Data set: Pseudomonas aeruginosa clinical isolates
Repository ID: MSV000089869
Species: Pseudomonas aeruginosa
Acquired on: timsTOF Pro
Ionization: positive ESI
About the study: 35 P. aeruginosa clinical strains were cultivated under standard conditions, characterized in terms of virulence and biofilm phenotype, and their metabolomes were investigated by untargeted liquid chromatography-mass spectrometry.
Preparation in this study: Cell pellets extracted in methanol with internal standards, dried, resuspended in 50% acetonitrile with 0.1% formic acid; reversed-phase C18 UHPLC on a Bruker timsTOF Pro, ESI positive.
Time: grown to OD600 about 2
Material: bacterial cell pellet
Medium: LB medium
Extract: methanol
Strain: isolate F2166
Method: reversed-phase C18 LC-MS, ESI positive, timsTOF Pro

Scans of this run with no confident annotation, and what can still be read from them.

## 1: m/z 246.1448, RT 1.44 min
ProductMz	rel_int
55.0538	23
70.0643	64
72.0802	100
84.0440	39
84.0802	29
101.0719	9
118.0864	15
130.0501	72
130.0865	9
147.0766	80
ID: [M+H]+ of C10H19N3O4; a weak lead is H-Val-Gln-OH, CC(C)C(N)C(=O)NC(CCC(N)=O)C(=O)O or something close to it.
Possible structures for C10H19N3O4 [M+H]+ (probability): H-Val-Gln-OH, CC(C)C(N)C(=O)NC(CCC(N)=O)C(=O)O 0.59; none of these 0.41
Assigned peaks: 55.0538: C4H7+ (loss of C6H13N3O4); 70.0643: C4H8N+ (loss of C6H12N2O4); 72.0802: C4H10N+ (loss of C6H10N2O4); 84.0440: C4H6NO+ (loss of C6H14N2O3); 84.0802: C5H10N+ (loss of C5H10N2O4); 101.0719: C4H9N2O+ (loss of C6H11NO3); 118.0864: C5H12NO2+ (loss of C5H8N2O2); 130.0501: C5H8NO3+ (loss of C5H12N2O); 130.0865: C6H12NO2+ (loss of C4H8N2O2); 147.0766: C5H11N2O3+ (loss of C5H9NO)

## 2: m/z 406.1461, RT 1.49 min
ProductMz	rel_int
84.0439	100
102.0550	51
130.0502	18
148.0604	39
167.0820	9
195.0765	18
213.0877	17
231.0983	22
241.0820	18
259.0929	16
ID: Likely H-Glu-Glu-Glu-OH, NC(CCC(=O)O)C(=O)NC(CCC(=O)O)C(=O)NC(CCC(=O)O)C(=O)O or a close isomer (C15H23N3O10, [M+H]+).
Possible structures for C15H23N3O10 [M+H]+ (probability): H-Glu-Glu-Glu-OH, NC(CCC(=O)O)C(=O)NC(CCC(=O)O)C(=O)NC(CCC(=O)O)C(=O)O 0.71; none of these 0.29
Assigned peaks: 84.0439: C4H6NO+; 102.0550: C4H8NO2+; 130.0502: C5H8NO3+; 148.0604: C5H10NO4+; 167.0820: C8H11N2O2+; 195.0765: C9H11N2O3+; 213.0877: C9H13N2O4+ (loss of C6H11NO6); 231.0983: C9H15N2O5+ (loss of C6H9NO5); 241.0820: C10H13N2O5+ (loss of C5H11NO5); 259.0929: C10H15N2O6+ (loss of C5H9NO4)

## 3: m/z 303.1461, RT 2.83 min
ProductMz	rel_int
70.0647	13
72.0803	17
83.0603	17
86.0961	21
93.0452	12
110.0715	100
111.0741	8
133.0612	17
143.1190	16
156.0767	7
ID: [M+H]+ of C15H18N4O3; a weak lead is Histidinyl-Phenylalanine, NC(Cc1cnc[nH]1)C(=O)NC(Cc1ccccc1)C(=O)O or something close to it. Likely class: Carboxylic acids and derivatives.
Possible structures for C15H18N4O3 [M+H]+ (probability): Histidinyl-Phenylalanine, NC(Cc1cnc[nH]1)C(=O)NC(Cc1ccccc1)C(=O)O 0.34; Phe-his, NC(Cc1ccccc1)C(=O)NC(Cc1cnc[nH]1)C(=O)O 0.05; none of these 0.61
Assigned peaks: 70.0647: C4H8N+; 72.0803: C4H10N+; 83.0603: C4H7N2+; 86.0961: C5H12N+; 93.0452: C5H5N2+; 110.0715: C5H8N3+ (loss of C10H11NO3); 133.0612: C4H9N2O3+ (loss of C11H10N2); 143.1190: C7H15N2O+ (loss of C8H4N2O2); 156.0767: C6H10N3O2+ (loss of C9H9NO)

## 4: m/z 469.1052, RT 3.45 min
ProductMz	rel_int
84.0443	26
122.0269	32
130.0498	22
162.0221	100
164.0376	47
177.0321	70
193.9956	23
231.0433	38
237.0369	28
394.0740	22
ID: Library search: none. No formula scored well. Mass differences fit C2H5NO2 to 394.0740. Fragments with one fitting formula: 130.0498 C5H8NO3+, 84.0443 C4H6NO+. Often a marker: 84.0443 (glutamate or glutamine fragment); isomers are possible.

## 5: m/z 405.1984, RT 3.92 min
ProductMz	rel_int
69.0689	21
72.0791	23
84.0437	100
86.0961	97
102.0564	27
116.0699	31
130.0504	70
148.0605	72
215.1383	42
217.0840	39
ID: Ion formula probably C16H29N4O8+.
Assigned peaks: 84.0437: C4H6NO+; 86.0961: C5H12N+; 116.0699: C5H10NO2+; 130.0504: C5H8NO3+; 148.0605: C5H10NO4+; 215.1383: C10H19N2O3+ (loss of C6H10N2O5); 217.0840: C11H11N3O2+•

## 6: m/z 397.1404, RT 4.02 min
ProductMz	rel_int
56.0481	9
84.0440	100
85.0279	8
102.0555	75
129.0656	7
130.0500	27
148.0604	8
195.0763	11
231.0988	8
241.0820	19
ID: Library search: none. Candidate ion formulas, none certain: C21H21N2O6+ 0.11. Fragments with one fitting formula: 130.0500 C5H8NO3+, 129.0656 C5H9N2O2+, 102.0555 C4H8NO2+, 85.0279 C4H5O2+, 84.0440 C4H6NO+. Often a marker: 84.0440 (glutamate or glutamine fragment); isomers are possible.

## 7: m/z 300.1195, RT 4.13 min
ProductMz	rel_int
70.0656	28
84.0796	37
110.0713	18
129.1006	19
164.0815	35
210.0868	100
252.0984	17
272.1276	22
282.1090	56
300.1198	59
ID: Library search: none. No formula scored well. Mass differences fit H2O to 282.1090. Fragments with one fitting formula: 110.0713 C5H8N3+, 70.0656 C4H8N+. Often a marker: 110.0713 (histidine immonium), 70.0656 (proline immonium); isomers are possible.

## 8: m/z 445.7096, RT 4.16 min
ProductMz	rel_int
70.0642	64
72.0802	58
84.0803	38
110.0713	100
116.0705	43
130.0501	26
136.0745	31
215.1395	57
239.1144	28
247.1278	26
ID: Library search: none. No formula scored well. Fragments with one fitting formula: 130.0501 C5H8NO3+, 116.0705 C5H10NO2+, 110.0713 C5H8N3+, 84.0803 C5H10N+, 72.0802 C4H10N+. Often a marker: 110.0713 (histidine immonium), 84.0803 (lysine or pipecolate immonium); isomers are possible.
